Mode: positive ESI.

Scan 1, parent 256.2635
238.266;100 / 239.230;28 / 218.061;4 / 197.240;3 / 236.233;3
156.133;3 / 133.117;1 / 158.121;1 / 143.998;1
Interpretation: Ion formula probably C16H34NO+. Some main peaks are unassigned, so the spectrum may be mixed. RT = 574 s

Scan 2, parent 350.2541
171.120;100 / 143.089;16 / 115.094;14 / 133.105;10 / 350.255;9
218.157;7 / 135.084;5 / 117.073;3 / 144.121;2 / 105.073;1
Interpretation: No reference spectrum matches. Candidate ion formulas, none certain: C18H40NOS2+ (score 0.19, explains 83%). RT = 568 s

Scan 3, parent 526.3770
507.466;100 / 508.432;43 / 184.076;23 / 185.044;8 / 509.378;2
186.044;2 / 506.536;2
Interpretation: The ion is C26H55NO7P+. The selected precursor is its M+2 isotope peak. RT = 563 s

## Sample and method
Organism: Homo sapiens
MS platform: LTQ Orbitrap Velos
Treatment: vehicle (DMSO)
Material: cultured cells (lipid extract)
Time: 72 h
Strain: Huh7 cell line
Method: positive ion mode lipidomics, LC-MS/MS
Project: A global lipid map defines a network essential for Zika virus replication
Keywords: lipidomics, Zika virus
